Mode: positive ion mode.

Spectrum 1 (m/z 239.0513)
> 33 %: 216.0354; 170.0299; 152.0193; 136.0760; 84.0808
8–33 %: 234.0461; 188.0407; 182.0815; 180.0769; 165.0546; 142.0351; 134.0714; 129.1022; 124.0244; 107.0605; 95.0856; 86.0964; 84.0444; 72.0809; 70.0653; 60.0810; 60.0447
Unassigned. Retention 0.5 min.

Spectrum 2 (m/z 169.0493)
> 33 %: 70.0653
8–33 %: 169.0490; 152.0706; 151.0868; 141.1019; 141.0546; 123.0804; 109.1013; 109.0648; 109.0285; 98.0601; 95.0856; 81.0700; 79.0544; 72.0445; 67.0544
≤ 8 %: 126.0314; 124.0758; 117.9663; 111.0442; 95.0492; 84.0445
Losses from the precursor: CO to 141.0546, C2H4O2 to 109.0285. Fragments with one fitting formula: 141.0546 C7H9O3+, 111.0442 C6H7O2+, 109.0648 C7H9O+, 109.0285 C6H5O2+, 95.0492 C6H7O+, 81.0700 C6H9+, 79.0544 C6H7+, 67.0544 C5H7+. Retention 1.3 min.

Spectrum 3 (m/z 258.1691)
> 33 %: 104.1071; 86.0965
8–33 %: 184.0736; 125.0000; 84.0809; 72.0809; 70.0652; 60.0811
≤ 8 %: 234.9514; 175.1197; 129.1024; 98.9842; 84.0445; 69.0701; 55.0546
Candidate ion formulas, none certain: C13H24NO4+ 0.29. Fragments with one fitting formula: 104.1071 C5H14NO+, 86.0965 C5H12N+, 84.0809 C5H10N+, 84.0445 C4H6NO+, 72.0809 C4H10N+, 70.0652 C4H8N+, 69.0701 C5H9+, 60.0811 C3H10N+. Often a marker: 104.1071 (choline), 70.0652 (proline immonium); isomers are possible. Retention 1.4 min.

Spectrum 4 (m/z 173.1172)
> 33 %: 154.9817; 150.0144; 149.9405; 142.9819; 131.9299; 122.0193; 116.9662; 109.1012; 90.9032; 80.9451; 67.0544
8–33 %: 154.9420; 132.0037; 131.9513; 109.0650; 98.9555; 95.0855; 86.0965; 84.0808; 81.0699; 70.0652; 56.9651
Losses from the precursor: CH2O2 + H2O to 109.1012. Fragments with one fitting formula: 109.1012 C8H13+, 95.0855 C7H11+, 81.0699 C6H9+, 67.0544 C5H7+. Retention 1.9 min.

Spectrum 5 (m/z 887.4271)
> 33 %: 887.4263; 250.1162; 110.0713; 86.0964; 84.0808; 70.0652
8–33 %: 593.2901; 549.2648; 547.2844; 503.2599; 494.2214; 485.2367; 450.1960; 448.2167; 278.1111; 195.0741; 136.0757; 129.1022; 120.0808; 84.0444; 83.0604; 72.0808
Fragments with one fitting formula: 136.0757 C8H10NO+, 129.1022 C6H13N2O+, 120.0808 C8H10N+, 110.0713 C5H8N3+, 86.0964 C5H12N+, 84.0808 C5H10N+, 84.0444 C4H6NO+, 83.0604 C4H7N2+, 72.0808 C4H10N+, 70.0652 C4H8N+. Often a marker: 136.0757 (tyrosine immonium), 120.0808 (phenylalanine immonium), 110.0713 (histidine immonium); isomers are possible. Retention 2.5 min.

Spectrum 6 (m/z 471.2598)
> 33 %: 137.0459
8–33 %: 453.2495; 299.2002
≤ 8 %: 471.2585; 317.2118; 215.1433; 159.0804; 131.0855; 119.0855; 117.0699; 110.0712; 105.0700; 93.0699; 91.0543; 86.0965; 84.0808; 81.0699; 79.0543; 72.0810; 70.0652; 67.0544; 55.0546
Candidate ion formulas, none certain: C25H35N4O5+ 0.75. The first would be C25H34N4O5 as [M+H]+. Under C25H35N4O5+: fragment formulas: 453.2495 C25H33N4O4+, 317.2118 C20H29O3+, 299.2002 C20H27O2+, 215.1433 C15H19O+, 137.0459 C5H5N4O+, 119.0855 C9H11+, 117.0699 C9H9+, 105.0700 C8H9+, 93.0699 C7H9+, 91.0543 C7H7+, 86.0965 C5H12N+, 84.0808 C5H10N+, 81.0699 C6H9+, 79.0543 C6H7+, 70.0652 C4H8N+, 67.0544 C5H7+, 55.0546 C4H7+. Losses from the precursor: H2O to 453.2495. Retention 2.6 min.

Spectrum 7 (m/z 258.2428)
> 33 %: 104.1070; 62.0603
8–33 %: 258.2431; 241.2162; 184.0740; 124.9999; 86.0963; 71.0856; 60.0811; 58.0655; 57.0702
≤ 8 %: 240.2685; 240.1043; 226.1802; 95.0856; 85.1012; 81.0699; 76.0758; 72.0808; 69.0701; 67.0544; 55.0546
Tentatively NAE 13:0, CCCCCCCCCCCCC(=O)NCCO or a related isomer (C15H31NO2, [M+H]+). Retention 2.8 min.
Fragment ions: m/z 258.2431 C15H32NO2+ (precursor); m/z 241.2162 C15H29O2+; m/z 104.1070 C5H14NO+; m/z 95.0856 C7H11+; m/z 86.0963 C5H12N+; m/z 85.1012 C6H13+; m/z 81.0699 C6H9+; m/z 76.0758 C3H10NO+; m/z 72.0808 C4H10N+; m/z 71.0856 C5H11+; m/z 67.0544 C5H7+; m/z 62.0603 C2H8NO+; m/z 60.0811 C3H10N+; m/z 58.0655 C3H8N+; m/z 57.0702 C4H9+; m/z 55.0546 C4H7+
Candidates for C15H31NO2 [M+H]+, with the chance of each: NAE 13:0, CCCCCCCCCCCCC(=O)NCCO 0.68; other 0.32

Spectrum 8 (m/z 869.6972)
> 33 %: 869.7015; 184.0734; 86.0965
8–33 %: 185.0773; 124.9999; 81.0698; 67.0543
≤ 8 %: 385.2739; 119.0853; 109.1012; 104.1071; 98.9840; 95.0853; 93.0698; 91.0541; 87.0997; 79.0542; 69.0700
Fragments with one fitting formula: 95.0853 C7H11+, 91.0541 C7H7+, 86.0965 C5H12N+, 81.0698 C6H9+, 79.0542 C6H7+, 67.0543 C5H7+. Retention 3.9 min.

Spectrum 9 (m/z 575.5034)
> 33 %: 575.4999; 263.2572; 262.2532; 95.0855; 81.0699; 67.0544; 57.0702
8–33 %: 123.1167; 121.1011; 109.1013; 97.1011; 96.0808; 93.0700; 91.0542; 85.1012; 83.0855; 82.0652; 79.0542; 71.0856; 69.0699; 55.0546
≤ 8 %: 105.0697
Fragments with one fitting formula: 123.1167 C9H15+, 121.1011 C9H13+, 109.1013 C8H13+, 105.0697 C8H9+, 97.1011 C7H13+, 96.0808 C6H10N+, 95.0855 C7H11+, 93.0700 C7H9+, 91.0542 C7H7+, 85.1012 C6H13+, 83.0855 C6H11+, 82.0652 C5H8N+, 81.0699 C6H9+, 79.0542 C6H7+, 71.0856 C5H11+, 69.0699 C5H9+, 67.0544 C5H7+, 57.0702 C4H9+, 55.0546 C4H7+. Retention 4.4 min.

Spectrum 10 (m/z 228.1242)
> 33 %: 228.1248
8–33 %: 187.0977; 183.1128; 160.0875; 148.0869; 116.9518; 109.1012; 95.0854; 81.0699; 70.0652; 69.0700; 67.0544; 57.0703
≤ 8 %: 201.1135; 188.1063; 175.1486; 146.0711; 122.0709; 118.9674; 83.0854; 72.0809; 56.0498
Best ion formula, uncertain: C12H14N5+. Retention 5.1 min.
Fragment ions: m/z 228.1248 C12H14N5+ (precursor); m/z 201.1135 C11H13N4+; m/z 188.1063 C10H12N4+•; m/z 187.0977 C10H11N4+; m/z 160.0875 C9H10N3+; m/z 148.0869 C8H10N3+; m/z 146.0711 C8H8N3+; m/z 122.0709 C6H8N3+; m/z 95.0854 C7H11+; m/z 83.0854 C6H11+; m/z 81.0699 C6H9+; m/z 72.0809 C4H10N+; m/z 70.0652 C4H8N+; m/z 69.0700 C5H9+; m/z 67.0544 C5H7+; m/z 57.0703 C4H9+; m/z 56.0498 C3H6N+

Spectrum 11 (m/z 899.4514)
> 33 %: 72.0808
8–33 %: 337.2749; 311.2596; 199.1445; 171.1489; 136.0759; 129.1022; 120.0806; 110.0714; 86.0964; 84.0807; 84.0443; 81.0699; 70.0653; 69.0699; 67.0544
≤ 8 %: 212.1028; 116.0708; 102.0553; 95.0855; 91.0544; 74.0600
Fragments with one fitting formula: 171.1489 C9H19N2O+, 136.0759 C8H10NO+, 129.1022 C6H13N2O+, 120.0806 C8H10N+, 110.0714 C5H8N3+, 102.0553 C4H8NO2+, 86.0964 C5H12N+, 84.0807 C5H10N+, 84.0443 C4H6NO+, 81.0699 C6H9+, 72.0808 C4H10N+, 70.0653 C4H8N+, 69.0699 C5H9+, 67.0544 C5H7+. Often a marker: 120.0806 (phenylalanine immonium), 110.0714 (histidine immonium), 86.0964 (leucine or isoleucine immonium); isomers are possible. Retention 5.8 min.

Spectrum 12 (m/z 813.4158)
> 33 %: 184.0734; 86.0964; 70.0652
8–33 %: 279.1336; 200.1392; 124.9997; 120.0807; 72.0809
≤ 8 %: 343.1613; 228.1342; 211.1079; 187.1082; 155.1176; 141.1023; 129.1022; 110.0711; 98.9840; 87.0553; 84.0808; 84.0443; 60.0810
Fragments with one fitting formula: 120.0807 C8H10N+, 87.0553 C3H7N2O+, 86.0964 C5H12N+, 72.0809 C4H10N+, 70.0652 C4H8N+, 60.0810 C3H10N+. Often a marker: 120.0807 (phenylalanine immonium), 70.0652 (proline immonium); isomers are possible. Retention 5.9 min.

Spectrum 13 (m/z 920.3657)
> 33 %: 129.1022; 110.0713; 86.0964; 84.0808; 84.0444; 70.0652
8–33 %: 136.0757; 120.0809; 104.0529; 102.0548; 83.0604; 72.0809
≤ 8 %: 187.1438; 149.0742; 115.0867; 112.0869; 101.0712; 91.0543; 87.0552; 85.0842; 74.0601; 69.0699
Fragments with one fitting formula: 136.0757 C8H10NO+, 129.1022 C6H13N2O+, 120.0809 C8H10N+, 115.0867 C5H11N2O+, 110.0713 C5H8N3+, 102.0548 C4H8NO2+, 101.0712 C4H9N2O+, 91.0543 C7H7+, 86.0964 C5H12N+, 84.0808 C5H10N+, 84.0444 C4H6NO+, 83.0604 C4H7N2+, 74.0601 C3H8NO+, 72.0809 C4H10N+, 70.0652 C4H8N+, 69.0699 C5H9+. Often a marker: 120.0809 (phenylalanine immonium), 110.0713 (histidine immonium), 86.0964 (leucine or isoleucine immonium); isomers are possible. Retention 6.1 min.

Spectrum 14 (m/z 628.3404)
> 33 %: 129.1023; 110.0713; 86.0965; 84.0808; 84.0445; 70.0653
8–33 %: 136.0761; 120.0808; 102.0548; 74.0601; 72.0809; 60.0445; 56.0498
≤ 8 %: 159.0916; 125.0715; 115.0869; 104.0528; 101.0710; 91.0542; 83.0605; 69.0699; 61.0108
Fragments with one fitting formula: 136.0761 C8H10NO+, 129.1023 C6H13N2O+, 120.0808 C8H10N+, 110.0713 C5H8N3+, 102.0548 C4H8NO2+, 91.0542 C7H7+, 86.0965 C5H12N+, 84.0808 C5H10N+, 84.0445 C4H6NO+, 83.0605 C4H7N2+, 74.0601 C3H8NO+, 72.0809 C4H10N+, 70.0653 C4H8N+, 60.0445 C2H6NO+, 56.0498 C3H6N+. Often a marker: 136.0761 (tyrosine immonium), 120.0808 (phenylalanine immonium), 110.0713 (histidine immonium); isomers are possible. Retention 6.1 min.

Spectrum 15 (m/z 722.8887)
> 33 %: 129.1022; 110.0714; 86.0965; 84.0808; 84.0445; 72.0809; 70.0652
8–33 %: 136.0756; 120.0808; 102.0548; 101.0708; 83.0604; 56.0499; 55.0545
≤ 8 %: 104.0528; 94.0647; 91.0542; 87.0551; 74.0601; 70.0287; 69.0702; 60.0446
Fragments with one fitting formula: 136.0756 C8H10NO+, 129.1022 C6H13N2O+, 120.0808 C8H10N+, 110.0714 C5H8N3+, 102.0548 C4H8NO2+, 101.0708 C4H9N2O+, 86.0965 C5H12N+, 84.0808 C5H10N+, 84.0445 C4H6NO+, 83.0604 C4H7N2+, 72.0809 C4H10N+, 70.0652 C4H8N+, 56.0499 C3H6N+, 55.0545 C4H7+. Often a marker: 120.0808 (phenylalanine immonium), 110.0714 (histidine immonium), 86.0965 (leucine or isoleucine immonium); isomers are possible. Retention 6.3 min.

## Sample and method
Species: Mus musculus
MS platform: Q Exactive
Material: small intestine tissue
Distance from anus: 15 cm
Method: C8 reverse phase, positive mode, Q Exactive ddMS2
Treatment: Trypanosoma cruzi infection
Time: 89 days post infection
Health: Chagas disease
Setting: ileum
Data set: Mice GIMap Small-Intestine Positive
